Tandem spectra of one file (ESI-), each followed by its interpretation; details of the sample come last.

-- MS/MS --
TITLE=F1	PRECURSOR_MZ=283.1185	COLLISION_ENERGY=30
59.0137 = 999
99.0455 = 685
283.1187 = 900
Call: Ion formula probably C14H19O6-. The spectrum may be mixed. It comes off at 7.3 min.
Fragment ions: 283.1187 C14H19O6- precursor; 99.0455 C5H7O2- (C9H12O4 lost); 59.0137 C2H3O2-

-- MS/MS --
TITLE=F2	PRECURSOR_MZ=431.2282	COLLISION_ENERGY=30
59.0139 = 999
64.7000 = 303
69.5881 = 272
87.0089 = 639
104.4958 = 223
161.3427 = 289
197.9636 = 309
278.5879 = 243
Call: Ion formula C21H35O9-; adduct and structure open. This scan alone may not settle the call. Some main peaks are unassigned, so the spectrum may be mixed. It comes off at 7.3 min.

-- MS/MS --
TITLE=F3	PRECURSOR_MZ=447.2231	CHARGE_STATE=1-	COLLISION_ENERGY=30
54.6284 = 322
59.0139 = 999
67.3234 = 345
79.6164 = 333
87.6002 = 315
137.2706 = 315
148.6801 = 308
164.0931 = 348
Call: Ion formula C21H35O10-; adduct and structure open. This scan alone may not settle the call. Some main peaks are unassigned, so the spectrum may be mixed. It comes off at 7.3 min.

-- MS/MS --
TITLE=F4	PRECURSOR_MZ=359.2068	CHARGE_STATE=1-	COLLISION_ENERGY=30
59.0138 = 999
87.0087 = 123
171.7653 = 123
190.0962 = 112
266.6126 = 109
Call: Ion formula probably C18H31O7-. The spectrum may be mixed. It comes off at 7.3 min.
Fragment ions: 87.0087 C3H3O3-; 59.0138 C2H3O2-

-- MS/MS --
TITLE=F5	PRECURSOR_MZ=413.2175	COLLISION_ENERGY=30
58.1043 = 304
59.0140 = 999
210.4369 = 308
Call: Ion formula probably C21H33O8-. This scan alone may not settle the call. The spectrum may be mixed. It comes off at 7.3 min.
Fragment ions: 59.0140 C2H3O2-

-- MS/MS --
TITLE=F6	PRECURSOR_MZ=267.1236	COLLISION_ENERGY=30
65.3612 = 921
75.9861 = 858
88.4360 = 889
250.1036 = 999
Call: Ion formula probably C14H19O5-. Another ion of the same compound would help confirm this. The spectrum may be mixed. It comes off at 7.3 min.

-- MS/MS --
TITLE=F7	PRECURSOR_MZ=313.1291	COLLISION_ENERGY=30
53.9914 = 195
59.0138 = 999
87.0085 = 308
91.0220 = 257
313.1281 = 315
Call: Ion formula probably C15H21O7-. This scan alone may not settle the call. The spectrum may be mixed. It comes off at 7.3 min.
Fragment ions: 313.1281 C15H21O7- precursor; 87.0085 C3H3O3-; 59.0138 C2H3O2-

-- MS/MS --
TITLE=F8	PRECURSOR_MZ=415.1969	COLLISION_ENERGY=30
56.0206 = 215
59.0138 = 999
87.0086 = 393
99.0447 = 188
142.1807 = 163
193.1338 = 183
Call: Ion formula probably C20H31O9-. The spectrum may be mixed. It comes off at 7.3 min.
Fragment ions: 99.0447 C5H7O2-; 87.0086 C3H3O3-; 59.0138 C2H3O2-

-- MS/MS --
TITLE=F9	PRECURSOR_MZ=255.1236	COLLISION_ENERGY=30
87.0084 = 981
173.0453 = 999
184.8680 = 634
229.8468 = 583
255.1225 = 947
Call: Ion formula probably C13H19O5-. The spectrum may be mixed. It comes off at 7.3 min.
Fragment ions: 255.1225 C13H19O5- precursor; 173.0453 C7H9O5- (C6H10 lost); 87.0084 C3H3O3- (C10H16O2 lost)

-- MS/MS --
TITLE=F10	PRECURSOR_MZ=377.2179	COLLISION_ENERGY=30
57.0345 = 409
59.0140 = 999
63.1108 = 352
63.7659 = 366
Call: Ion formula probably C18H33O8-. This scan alone may not settle the call. The spectrum may be mixed. It comes off at 7.3 min.
Fragment ions: 59.0140 C2H3O2-; 57.0345 C3H5O-

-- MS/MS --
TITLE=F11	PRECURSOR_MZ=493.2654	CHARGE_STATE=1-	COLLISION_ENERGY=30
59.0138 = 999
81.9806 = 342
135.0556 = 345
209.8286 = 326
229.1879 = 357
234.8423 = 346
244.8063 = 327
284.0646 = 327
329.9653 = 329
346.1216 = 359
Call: Unassigned. The spectrum may be mixed. It comes off at 7.3 min.

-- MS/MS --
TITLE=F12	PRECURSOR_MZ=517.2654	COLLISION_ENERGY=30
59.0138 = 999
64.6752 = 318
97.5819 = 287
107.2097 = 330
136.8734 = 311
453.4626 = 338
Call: Ion formula probably C25H41O11-. Another ion of the same compound would help confirm this. Some main peaks are unassigned, so the spectrum may be mixed. The spectrum may be mixed. It comes off at 7.3 min.

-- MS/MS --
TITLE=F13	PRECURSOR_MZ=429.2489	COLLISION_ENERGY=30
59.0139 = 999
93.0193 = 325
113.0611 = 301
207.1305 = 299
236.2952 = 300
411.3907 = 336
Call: Ion formula probably C22H37O8-. The spectrum may be mixed. It comes off at 7.3 min.
Fragment ions: 113.0611 C6H9O2-; 93.0193 C2H5O4-; 59.0139 C2H3O2-

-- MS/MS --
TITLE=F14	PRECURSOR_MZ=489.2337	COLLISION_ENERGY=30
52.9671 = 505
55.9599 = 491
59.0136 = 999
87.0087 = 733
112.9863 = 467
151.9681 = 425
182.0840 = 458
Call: Ion formula probably C23H37O11-. This scan alone may not settle the call. Some main peaks are unassigned, so the spectrum may be mixed. The spectrum may be mixed. It comes off at 7.3 min.

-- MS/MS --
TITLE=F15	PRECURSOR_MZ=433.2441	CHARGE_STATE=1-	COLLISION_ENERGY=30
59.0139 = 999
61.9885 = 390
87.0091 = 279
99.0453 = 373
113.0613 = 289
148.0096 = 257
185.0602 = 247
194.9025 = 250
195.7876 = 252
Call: Ion formula probably C21H37O9-. This scan alone may not settle the call. The spectrum may be mixed. It comes off at 7.3 min.
Fragment ions: 185.0602 C12H9O2-; 113.0613 C6H9O2-; 99.0453 C5H7O2-; 87.0091 C3H3O3-; 59.0139 C2H3O2-

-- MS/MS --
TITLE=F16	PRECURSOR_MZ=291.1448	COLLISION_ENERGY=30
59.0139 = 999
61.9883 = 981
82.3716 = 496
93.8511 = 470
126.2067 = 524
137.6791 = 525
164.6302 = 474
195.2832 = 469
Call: Ion formula C13H23O7-; adduct and structure open. Another ion of the same compound would help confirm this. Some main peaks are unassigned, so the spectrum may be mixed. It comes off at 7.3 min.

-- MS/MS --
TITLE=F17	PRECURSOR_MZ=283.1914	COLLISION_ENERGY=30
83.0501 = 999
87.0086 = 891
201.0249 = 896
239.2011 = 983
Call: Likely formula C16H28O4 ([M-H]-, ion C16H27O4-). The spectrum may be mixed. It comes off at 7.3 min.
Fragment ions: 239.2011 C15H27O2- (CO2 lost); 87.0086 C3H3O3- (C13H24O lost); 83.0501 C5H7O-

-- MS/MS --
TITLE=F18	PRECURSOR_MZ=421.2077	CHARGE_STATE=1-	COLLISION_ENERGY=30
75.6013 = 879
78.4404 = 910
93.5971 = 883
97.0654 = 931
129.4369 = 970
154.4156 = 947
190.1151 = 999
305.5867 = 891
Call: Ion formula probably C19H33O10-. This scan alone may not settle the call. Some main peaks are unassigned, so the spectrum may be mixed. It comes off at 7.4 min.

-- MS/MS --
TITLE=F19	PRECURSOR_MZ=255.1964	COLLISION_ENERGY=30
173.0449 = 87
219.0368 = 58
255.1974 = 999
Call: Ion formula C15H27O3-; adduct and structure open. This scan alone may not settle the call. The spectrum may be mixed. It comes off at 7.4 min.

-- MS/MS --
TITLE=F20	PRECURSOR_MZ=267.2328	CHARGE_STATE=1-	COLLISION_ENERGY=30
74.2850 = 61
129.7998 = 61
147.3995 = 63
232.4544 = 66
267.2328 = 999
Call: Ion formula C17H31O2-; adduct and structure open. This scan alone may not settle the call. It comes off at 7.4 min.

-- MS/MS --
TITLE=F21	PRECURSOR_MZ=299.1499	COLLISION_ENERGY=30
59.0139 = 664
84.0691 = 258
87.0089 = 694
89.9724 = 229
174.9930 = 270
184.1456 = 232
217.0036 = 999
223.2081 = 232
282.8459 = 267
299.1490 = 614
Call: Ion formula probably C15H23O6-. This scan alone may not settle the call. The spectrum may be mixed. It comes off at 7.4 min.

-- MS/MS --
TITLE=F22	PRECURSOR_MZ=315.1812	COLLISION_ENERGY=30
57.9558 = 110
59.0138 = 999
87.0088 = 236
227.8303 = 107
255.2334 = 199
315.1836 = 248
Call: Ion formula probably C16H27O6-. The spectrum may be mixed. It comes off at 7.4 min.
Fragment ions: 315.1836 C16H27O6- precursor; 87.0088 C3H3O3-; 59.0138 C2H3O2-

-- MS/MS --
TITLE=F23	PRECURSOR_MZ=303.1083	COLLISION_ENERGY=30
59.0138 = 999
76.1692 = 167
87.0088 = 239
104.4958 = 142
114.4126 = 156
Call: Ion formula probably C13H19O8-. The spectrum may be mixed. It comes off at 7.4 min.
Fragment ions: 87.0088 C3H3O3-; 59.0138 C2H3O2-

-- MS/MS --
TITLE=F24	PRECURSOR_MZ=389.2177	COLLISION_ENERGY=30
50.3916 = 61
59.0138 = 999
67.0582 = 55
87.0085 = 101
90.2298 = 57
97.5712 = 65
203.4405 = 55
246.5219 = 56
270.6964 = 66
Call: Ion formula probably C19H33O8-. The spectrum may be mixed. It comes off at 7.4 min.
Fragment ions: 87.0085 C3H3O3-; 59.0138 C2H3O2-

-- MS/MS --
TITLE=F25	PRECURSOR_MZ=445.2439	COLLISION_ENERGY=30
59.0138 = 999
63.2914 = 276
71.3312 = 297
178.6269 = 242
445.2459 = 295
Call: Ion formula probably C22H37O9-. This scan alone may not settle the call. The spectrum may be mixed. It comes off at 7.4 min.
Fragment ions: 445.2459 C22H37O9- precursor; 59.0138 C2H3O2-

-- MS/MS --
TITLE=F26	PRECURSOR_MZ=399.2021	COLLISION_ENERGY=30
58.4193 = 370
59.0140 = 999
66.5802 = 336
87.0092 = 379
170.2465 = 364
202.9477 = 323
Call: Ion formula C20H31O8-; adduct and structure open. Some main peaks are unassigned, so the spectrum may be mixed. The spectrum may be mixed. It comes off at 7.4 min.

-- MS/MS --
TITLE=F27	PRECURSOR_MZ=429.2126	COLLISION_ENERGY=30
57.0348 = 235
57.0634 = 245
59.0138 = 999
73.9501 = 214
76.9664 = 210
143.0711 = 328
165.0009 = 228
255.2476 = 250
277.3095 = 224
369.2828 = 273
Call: Ion formula probably C21H33O9-. This scan alone may not settle the call. Some main peaks are unassigned, so the spectrum may be mixed. The spectrum may be mixed. It comes off at 7.4 min.

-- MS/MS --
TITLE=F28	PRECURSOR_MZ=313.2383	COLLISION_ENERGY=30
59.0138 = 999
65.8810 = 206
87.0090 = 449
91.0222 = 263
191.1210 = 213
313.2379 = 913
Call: Ion formula probably C18H33O4-. The spectrum may be mixed. It comes off at 7.4 min.
Fragment ions: 313.2379 C18H33O4- precursor; 87.0090 C3H3O3-; 59.0138 C2H3O2-

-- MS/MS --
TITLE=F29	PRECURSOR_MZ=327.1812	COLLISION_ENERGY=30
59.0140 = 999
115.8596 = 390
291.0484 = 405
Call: Ion formula probably C17H27O6-. This scan alone may not settle the call. The spectrum may be mixed. It comes off at 7.4 min.
Fragment ions: 59.0140 C2H3O2-

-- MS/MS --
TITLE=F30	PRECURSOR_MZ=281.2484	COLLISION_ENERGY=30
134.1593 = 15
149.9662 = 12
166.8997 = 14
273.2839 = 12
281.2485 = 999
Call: Ion formula C18H33O2-; adduct and structure open. May be an in-source fragment. It comes off at 7.4 min.

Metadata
Species: Caenorhabditis elegans
Acquired on: Thermo Orbitrap ID-X Tribrid
Preparation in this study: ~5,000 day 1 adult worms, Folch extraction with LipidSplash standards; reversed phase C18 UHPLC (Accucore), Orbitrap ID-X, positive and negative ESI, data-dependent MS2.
Material: whole worms (day 1 adults)
Time: day 1 adult
Method: negative mode lipidomics, C18
Genotype: osm-8(dr170) mutant
Medium: NGM plates with OP50, 51 mM NaCl
Title: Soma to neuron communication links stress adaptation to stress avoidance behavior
